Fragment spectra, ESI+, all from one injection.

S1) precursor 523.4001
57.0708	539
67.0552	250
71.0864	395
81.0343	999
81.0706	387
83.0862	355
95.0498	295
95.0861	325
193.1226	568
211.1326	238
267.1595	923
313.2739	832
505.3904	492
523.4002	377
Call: C31H55O6+; most likely C31H54O6 as [M+H]+. No structure assigned. (p = 0.82). Energy setting: 27.5.
Peaks:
- 57.0708 C4H9+
- 67.0552 C5H7+
- 71.0864 C5H11+
- 81.0343 C5H5O+
- 81.0706 C6H9+
- 83.0862 C6H11+
- 95.0498 C6H7O+
- 95.0861 C7H11+
- 193.1226 C12H17O2+
- 211.1326 C12H19O3+
- 267.1595 C15H23O4+
- 313.2739 C19H37O3+
- 505.3904 C31H53O5+ (H2O lost)
- 523.4002 precursor

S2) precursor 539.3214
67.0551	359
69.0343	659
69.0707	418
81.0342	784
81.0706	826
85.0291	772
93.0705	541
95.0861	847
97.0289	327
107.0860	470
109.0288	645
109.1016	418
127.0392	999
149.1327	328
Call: Tentative composition C29H47O9+. (p = 0.78). Energy setting: 27.5.
Peaks:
- 67.0551 C5H7+
- 69.0343 C4H5O+
- 69.0707 C5H9+
- 81.0342 C5H5O+
- 81.0706 C6H9+
- 85.0291 C4H5O2+
- 93.0705 C7H9+
- 95.0861 C7H11+
- 97.0289 C5H5O2+
- 107.0860 C8H11+
- 109.0288 C6H5O2+
- 109.1016 C8H13+
- 127.0392 C6H7O3+
- 149.1327 C11H17+

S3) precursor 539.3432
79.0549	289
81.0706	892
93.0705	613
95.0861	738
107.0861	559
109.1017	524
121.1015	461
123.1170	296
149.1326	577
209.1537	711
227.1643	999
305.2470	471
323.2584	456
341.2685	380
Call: Low-mass fragments fit 149.1326 C11H17+, 123.1170 C9H15+, 121.1015 C9H13+, 109.1017 C8H13+, 107.0861 C8H11+, 95.0861 C7H11+. Energy setting: 27.5.

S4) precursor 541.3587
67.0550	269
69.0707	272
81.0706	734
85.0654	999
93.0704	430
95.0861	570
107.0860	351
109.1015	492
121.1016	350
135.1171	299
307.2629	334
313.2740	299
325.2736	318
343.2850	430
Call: Tentative composition C26H53O11+. (p = 0.63). Energy setting: 27.5.
Peaks:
- 67.0550 C5H7+
- 69.0707 C5H9+
- 81.0706 C6H9+
- 85.0654 C5H9O+
- 93.0704 C7H9+
- 95.0861 C7H11+
- 107.0860 C8H11+
- 109.1015 C8H13+
- 121.1016 C9H13+
- 135.1171 C10H15+
- 313.2740 C19H37O3+
- 343.2850 C20H39O4+

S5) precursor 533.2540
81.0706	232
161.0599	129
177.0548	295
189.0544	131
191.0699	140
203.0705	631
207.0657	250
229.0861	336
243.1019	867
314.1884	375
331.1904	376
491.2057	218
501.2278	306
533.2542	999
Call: Tentative composition C32H37O7+. (p = 0.57). Energy setting: 27.5.
Peaks:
- 81.0706 C6H9+
- 161.0599 C10H9O2+
- 177.0548 C10H9O3+
- 189.0544 C11H9O3+
- 191.0699 C11H11O3+
- 203.0705 C12H11O3+
- 207.0657 C11H11O4+
- 229.0861 C14H13O3+
- 243.1019 C15H15O3+
- 314.1884 C20H26O3+•
- 331.1904 C20H27O4+
- 491.2057 C29H31O7+ (C3H6 lost)
- 501.2278 C31H33O6+ (CH4O lost)
- 533.2542 precursor

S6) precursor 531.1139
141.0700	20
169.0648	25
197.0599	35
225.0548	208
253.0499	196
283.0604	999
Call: Tentatively O=C(O)CC(=O)OCC1OC(Oc2ccc3c(=O)c(-c4ccc5c(c4)OCO5)coc3c2)C(O)C(O)C1O or a related isomer (C25H22O13, [M+H]+). Likely class: Isoflavonoids. (p = 0.70). Energy setting: 27.5.
Peaks:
- 225.0548 C14H9O3+
- 253.0499 C15H9O4+
- 283.0604 C16H11O5+
Candidates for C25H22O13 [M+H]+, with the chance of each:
- O=C(O)CC(=O)OCC1OC(Oc2ccc3c(=O)c(-c4ccc5c(c4)OCO5)coc3c2)C(O)C(O)C1O 70%
- none of these 30%

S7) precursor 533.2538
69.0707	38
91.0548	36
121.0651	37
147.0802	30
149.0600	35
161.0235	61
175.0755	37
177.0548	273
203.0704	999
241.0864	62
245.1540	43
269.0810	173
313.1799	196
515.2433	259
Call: Tentative composition C32H37O7+. (p = 0.76). Energy setting: 27.5.
Peaks:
- 161.0235 C9H5O3+
- 177.0548 C10H9O3+
- 203.0704 C12H11O3+
- 241.0864 C15H13O3+
- 245.1540 C16H21O2+
- 269.0810 C16H13O4+
- 313.1799 C20H25O3+
- 515.2433 C32H35O6+ (H2O lost)

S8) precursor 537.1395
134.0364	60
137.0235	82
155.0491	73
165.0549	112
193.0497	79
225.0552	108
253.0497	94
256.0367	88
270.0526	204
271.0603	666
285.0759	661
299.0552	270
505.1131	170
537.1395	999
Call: C28H25O11+; most likely C28H24O11 as [M+H]+. No structure assigned. (p = 0.83). Energy setting: 27.5.
Peaks:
- 137.0235 C7H5O3+
- 155.0491 C11H7O+
- 165.0549 C9H9O3+
- 193.0497 C10H9O4+
- 225.0552 C14H9O3+
- 253.0497 C15H9O4+
- 256.0367 C14H8O5+•
- 270.0526 C15H10O5+•
- 271.0603 C15H11O5+
- 285.0759 C16H13O5+
- 299.0552 C16H11O6+
- 505.1131 C27H21O10+ (CH4O lost)
- 537.1395 precursor

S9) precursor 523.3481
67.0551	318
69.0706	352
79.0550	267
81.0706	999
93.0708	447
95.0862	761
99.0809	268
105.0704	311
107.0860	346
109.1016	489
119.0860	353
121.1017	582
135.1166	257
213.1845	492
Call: Low-mass fragments fit 135.1166 C10H15+, 121.1017 C9H13+, 119.0860 C9H11+, 109.1016 C8H13+, 107.0860 C8H11+, 105.0704 C8H9+, 99.0809 C6H11O+. Energy setting: 27.5.

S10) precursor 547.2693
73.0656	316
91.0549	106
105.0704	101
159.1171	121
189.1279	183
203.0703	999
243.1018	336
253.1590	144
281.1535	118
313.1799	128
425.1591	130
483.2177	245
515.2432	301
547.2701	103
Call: Tentative composition C33H39O7+. (p = 0.57). Energy setting: 27.5.
Peaks:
- 73.0656 C4H9O+
- 91.0549 C7H7+
- 105.0704 C8H9+
- 159.1171 C12H15+
- 189.1279 C13H17O+
- 203.0703 C12H11O3+
- 243.1018 C15H15O3+
- 253.1590 C18H21O+
- 281.1535 C19H21O2+
- 313.1799 C20H25O3+
- 425.1591 C24H25O7+
- 483.2177 C31H31O5+ (C2H8O2 lost)
- 515.2432 C32H35O6+ (CH4O lost)
- 547.2701 precursor

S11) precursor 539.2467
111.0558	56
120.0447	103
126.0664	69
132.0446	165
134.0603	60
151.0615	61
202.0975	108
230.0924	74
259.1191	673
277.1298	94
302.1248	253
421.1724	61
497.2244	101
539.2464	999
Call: Candidate ion formulas, none certain: C23H35N6O9+ (score 0.24, explains 100%). Low-mass fragments fit 151.0615 C6H7N4O+, 126.0664 C5H8N3O+, 111.0558 C5H7N2O+. Energy setting: 27.5.

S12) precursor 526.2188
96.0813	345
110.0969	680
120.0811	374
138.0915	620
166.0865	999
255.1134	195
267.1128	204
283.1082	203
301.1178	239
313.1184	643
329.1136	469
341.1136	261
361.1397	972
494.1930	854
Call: C27H32N3O8+; most likely C27H31N3O8 as [M+H]+. No structure assigned. (p = 0.80). Energy setting: 27.5.
Peaks:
- 96.0813 C6H10N+
- 110.0969 C7H12N+
- 120.0811 C8H10N+
- 138.0915 C8H12NO+
- 166.0865 C9H12NO2+
- 255.1134 C15H15N2O2+
- 267.1128 C16H15N2O2+
- 283.1082 C16H15N2O3+
- 301.1178 C16H17N2O4+
- 313.1184 C17H17N2O4+
- 329.1136 C17H17N2O5+
- 341.1136 C18H17N2O5+
- 361.1397 C18H21N2O6+
- 494.1930 C26H28N3O7+ (CH4O lost)

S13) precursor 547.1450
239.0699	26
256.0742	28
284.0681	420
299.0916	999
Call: Tentatively 6''-O-Malonylwistin, COc1ccc(-c2coc3cc(OC4OC(COC(=O)CC(=O)O)C(O)C(O)C4O)c(OC)cc3c2=O)cc1 or a related isomer (C26H26O13, [M+H]+). Likely class: Isoflavonoids. (p = 0.60). Energy setting: 27.5.
Peaks:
- 284.0681 C16H12O5+•
- 299.0916 C17H15O5+
Candidates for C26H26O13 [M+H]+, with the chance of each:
- 6''-O-Malonylwistin, COc1ccc(-c2coc3cc(OC4OC(COC(=O)CC(=O)O)C(O)C(O)C4O)c(OC)cc3c2=O)cc1 60%
- none of these 40%

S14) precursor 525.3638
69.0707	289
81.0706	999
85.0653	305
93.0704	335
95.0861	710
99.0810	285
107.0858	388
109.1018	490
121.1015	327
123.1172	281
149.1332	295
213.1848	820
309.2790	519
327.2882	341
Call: Low-mass fragments fit 149.1332 C11H17+, 123.1172 C9H15+, 121.1015 C9H13+, 109.1018 C8H13+, 107.0858 C8H11+, 99.0810 C6H11O+, 95.0861 C7H11+, 93.0704 C7H9+, 85.0653 C5H9O+. Energy setting: 27.5.

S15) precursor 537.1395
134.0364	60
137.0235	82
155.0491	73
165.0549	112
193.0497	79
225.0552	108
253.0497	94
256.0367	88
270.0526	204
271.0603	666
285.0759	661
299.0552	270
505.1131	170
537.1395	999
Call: C28H25O11+; most likely C28H24O11 as [M+H]+. No structure assigned. (p = 0.83). Energy setting: 27.5.
Peaks:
- 137.0235 C7H5O3+
- 155.0491 C11H7O+
- 165.0549 C9H9O3+
- 193.0497 C10H9O4+
- 225.0552 C14H9O3+
- 253.0497 C15H9O4+
- 256.0367 C14H8O5+•
- 270.0526 C15H10O5+•
- 271.0603 C15H11O5+
- 285.0759 C16H13O5+
- 299.0552 C16H11O6+
- 505.1131 C27H21O10+ (CH4O lost)
- 537.1395 precursor

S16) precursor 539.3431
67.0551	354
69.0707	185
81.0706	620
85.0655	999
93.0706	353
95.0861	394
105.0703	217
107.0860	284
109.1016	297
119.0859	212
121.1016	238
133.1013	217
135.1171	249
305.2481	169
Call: Low-mass fragments fit 135.1171 C10H15+, 133.1013 C10H13+, 121.1016 C9H13+, 119.0859 C9H11+, 109.1016 C8H13+, 107.0860 C8H11+, 105.0703 C8H9+, 95.0861 C7H11+. Energy setting: 27.5.

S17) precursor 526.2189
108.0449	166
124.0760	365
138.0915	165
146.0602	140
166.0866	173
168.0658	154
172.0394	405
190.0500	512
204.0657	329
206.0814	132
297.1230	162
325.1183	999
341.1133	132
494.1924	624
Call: C27H32N3O8+; most likely C27H31N3O8 as [M+H]+. No structure assigned. (p = 0.79). Energy setting: 27.5.
Peaks:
- 108.0449 C6H6NO+
- 124.0760 C7H10NO+
- 138.0915 C8H12NO+
- 146.0602 C9H8NO+
- 166.0866 C9H12NO2+
- 168.0658 C8H10NO3+
- 172.0394 C10H6NO2+
- 190.0500 C10H8NO3+
- 204.0657 C11H10NO3+
- 206.0814 C11H12NO3+
- 297.1230 C17H17N2O3+
- 325.1183 C18H17N2O4+
- 341.1133 C18H17N2O5+
- 494.1924 C26H28N3O7+ (CH4O lost)

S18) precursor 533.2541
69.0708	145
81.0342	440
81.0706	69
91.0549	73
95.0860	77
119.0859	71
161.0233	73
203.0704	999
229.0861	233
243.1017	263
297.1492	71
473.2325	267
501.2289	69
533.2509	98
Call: Neutral losses: C2H4O2 to 473.2325. Low-mass fragments fit 119.0859 C9H11+, 95.0860 C7H11+. Energy setting: 27.5.

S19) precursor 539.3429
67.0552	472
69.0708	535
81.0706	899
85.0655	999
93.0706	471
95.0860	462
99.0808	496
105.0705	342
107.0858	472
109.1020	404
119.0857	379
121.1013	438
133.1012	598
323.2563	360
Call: Low-mass fragments fit 133.1012 C10H13+, 121.1013 C9H13+, 119.0857 C9H11+, 107.0858 C8H11+, 99.0808 C6H11O+, 95.0860 C7H11+. Energy setting: 27.5.

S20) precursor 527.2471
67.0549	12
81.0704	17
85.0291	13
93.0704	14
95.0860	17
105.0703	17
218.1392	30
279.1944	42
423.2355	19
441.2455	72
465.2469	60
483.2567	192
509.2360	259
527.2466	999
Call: C24H40NaO11+; most likely C24H40O11 as [M+Na]+. No structure assigned. (p = 0.83). Energy setting: 27.5.
Peaks:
- 67.0549 C5H7+
- 81.0704 C6H9+
- 85.0291 C4H5O2+
- 93.0704 C7H9+
- 95.0860 C7H11+
- 105.0703 C8H9+
- 279.1944 C15H28NaO3+
- 423.2355 C21H36NaO7+
- 441.2455 C21H38NaO8+ (C3H2O3 lost)
- 465.2469 C23H38NaO8+ (CH2O3 lost)
- 483.2567 C23H40NaO9+ (CO2 lost)
- 509.2360 C24H38NaO10+ (H2O lost)
- 527.2466 precursor

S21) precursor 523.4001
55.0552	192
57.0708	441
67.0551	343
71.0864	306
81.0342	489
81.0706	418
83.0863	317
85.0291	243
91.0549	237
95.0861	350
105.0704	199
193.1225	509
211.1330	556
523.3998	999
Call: Tentative composition C31H55O6+. (p = 0.81). Energy setting: 27.5.
Peaks:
- 55.0552 C4H7+
- 57.0708 C4H9+
- 67.0551 C5H7+
- 71.0864 C5H11+
- 81.0342 C5H5O+
- 81.0706 C6H9+
- 83.0863 C6H11+
- 85.0291 C4H5O2+
- 91.0549 C7H7+
- 95.0861 C7H11+
- 105.0704 C8H9+
- 193.1225 C12H17O2+
- 211.1330 C12H19O3+
- 523.3998 precursor

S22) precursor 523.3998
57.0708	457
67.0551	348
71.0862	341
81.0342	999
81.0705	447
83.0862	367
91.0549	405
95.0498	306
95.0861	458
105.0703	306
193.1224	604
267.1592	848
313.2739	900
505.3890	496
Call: C31H55O6+; most likely C31H54O6 as [M+H]+. No structure assigned. (p = 0.81). Energy setting: 27.5.
Peaks:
- 57.0708 C4H9+
- 67.0551 C5H7+
- 71.0862 C5H11+
- 81.0342 C5H5O+
- 81.0705 C6H9+
- 83.0862 C6H11+
- 91.0549 C7H7+
- 95.0498 C6H7O+
- 95.0861 C7H11+
- 105.0703 C8H9+
- 193.1224 C12H17O2+
- 267.1592 C15H23O4+
- 313.2739 C19H37O3+
- 505.3890 C31H53O5+ (H2O lost)

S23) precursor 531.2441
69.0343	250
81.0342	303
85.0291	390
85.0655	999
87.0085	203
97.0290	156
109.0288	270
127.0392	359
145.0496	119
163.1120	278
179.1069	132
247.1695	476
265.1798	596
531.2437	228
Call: C25H39O12+; most likely C25H38O12 as [M+H]+. No structure assigned. (p = 0.85). Energy setting: 27.5.
Peaks:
- 69.0343 C4H5O+
- 81.0342 C5H5O+
- 85.0291 C4H5O2+
- 85.0655 C5H9O+
- 87.0085 C3H3O3+
- 97.0290 C5H5O2+
- 109.0288 C6H5O2+
- 127.0392 C6H7O3+
- 145.0496 C6H9O4+
- 163.1120 C11H15O+
- 179.1069 C11H15O2+
- 247.1695 C16H23O2+
- 265.1798 C16H25O3+
- 531.2437 precursor

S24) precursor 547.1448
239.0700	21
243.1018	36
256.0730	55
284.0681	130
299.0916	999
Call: Tentatively 6''-O-Malonylwistin, COc1ccc(-c2coc3cc(OC4OC(COC(=O)CC(=O)O)C(O)C(O)C4O)c(OC)cc3c2=O)cc1 or a related isomer (C26H26O13, [M+H]+). Likely class: Isoflavonoids. (p = 0.60). Energy setting: 27.5.
Peaks:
- 284.0681 C16H12O5+•
- 299.0916 C17H15O5+
Candidates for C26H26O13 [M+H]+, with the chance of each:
- 6''-O-Malonylwistin, COc1ccc(-c2coc3cc(OC4OC(COC(=O)CC(=O)O)C(O)C(O)C4O)c(OC)cc3c2=O)cc1 60%
- none of these 40%

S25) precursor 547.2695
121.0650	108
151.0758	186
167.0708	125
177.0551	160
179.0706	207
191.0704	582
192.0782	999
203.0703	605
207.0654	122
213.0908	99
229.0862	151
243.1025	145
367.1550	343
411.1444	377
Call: Candidate ion formulas, none certain: C33H39O7+ (score 0.83, explains 100%). If C33H39O7+: assigned ions: 411.1444 C23H23O7+, 367.1550 C22H23O5+, 243.1025 C15H15O3+, 229.0862 C14H13O3+, 213.0908 C14H13O2+, 207.0654 C11H11O4+, 203.0703 C12H11O3+, 191.0704 C11H11O3+, 179.0706 C10H11O3+, 177.0551 C10H9O3+, 167.0708 C9H11O3+, 151.0758 C9H11O2+, 121.0650 C8H9O+. Energy setting: 27.5.

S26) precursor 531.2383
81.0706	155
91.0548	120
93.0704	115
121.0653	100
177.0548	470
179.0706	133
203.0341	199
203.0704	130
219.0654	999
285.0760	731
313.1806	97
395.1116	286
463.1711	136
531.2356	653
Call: Candidate ion formulas, none certain: C32H35O7+ (score 0.90, explains 74%). Top candidate: [M+H]+ of C32H34O7. If C32H35O7+: fragment formulas: 313.1806 C20H25O3+, 285.0760 C16H13O5+, 219.0654 C12H11O4+, 203.0704 C12H11O3+, 203.0341 C11H7O4+, 179.0706 C10H11O3+, 177.0548 C10H9O3+, 121.0653 C8H9O+, 93.0704 C7H9+, 91.0548 C7H7+, 81.0706 C6H9+. Energy setting: 27.5.

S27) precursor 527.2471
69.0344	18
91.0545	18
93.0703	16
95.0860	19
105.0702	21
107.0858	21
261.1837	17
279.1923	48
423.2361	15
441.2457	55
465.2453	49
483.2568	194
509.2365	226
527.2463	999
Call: C24H40NaO11+; most likely C24H40O11 as [M+Na]+. No structure assigned. (p = 0.84). Energy setting: 27.5.
Peaks:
- 69.0344 C4H5O+
- 91.0545 C7H7+
- 93.0703 C7H9+
- 95.0860 C7H11+
- 105.0702 C8H9+
- 107.0858 C8H11+
- 261.1837 C15H26NaO2+
- 423.2361 C21H36NaO7+
- 441.2457 C21H38NaO8+ (C3H2O3 lost)
- 465.2453 C23H38NaO8+ (CH2O3 lost)
- 483.2568 C23H40NaO9+ (CO2 lost)
- 509.2365 C24H38NaO10+ (H2O lost)
- 527.2463 precursor

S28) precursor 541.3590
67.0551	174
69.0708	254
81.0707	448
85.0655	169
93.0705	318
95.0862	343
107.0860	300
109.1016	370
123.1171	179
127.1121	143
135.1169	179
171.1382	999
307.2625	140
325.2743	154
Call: Tentative composition C26H53O11+. (p = 0.63). Energy setting: 27.5.
Peaks:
- 67.0551 C5H7+
- 69.0708 C5H9+
- 81.0707 C6H9+
- 85.0655 C5H9O+
- 93.0705 C7H9+
- 95.0862 C7H11+
- 107.0860 C8H11+
- 109.1016 C8H13+
- 123.1171 C9H15+
- 127.1121 C8H15O+
- 135.1169 C10H15+
- 171.1382 C10H19O2+

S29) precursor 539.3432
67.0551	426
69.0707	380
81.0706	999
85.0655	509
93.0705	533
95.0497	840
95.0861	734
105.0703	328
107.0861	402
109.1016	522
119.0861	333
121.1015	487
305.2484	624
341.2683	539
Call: Low-mass fragments fit 121.1015 C9H13+, 119.0861 C9H11+, 109.1016 C8H13+, 107.0861 C8H11+, 105.0703 C8H9+, 95.0497 C6H7O+, 93.0705 C7H9+. Energy setting: 27.5.

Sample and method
Species named by the depositors: Amorpha fruticosa
Instrument: Q Exactive
Title: Reference metabolome of Amorpha fruticosa, several tissues, redundant spectra removed
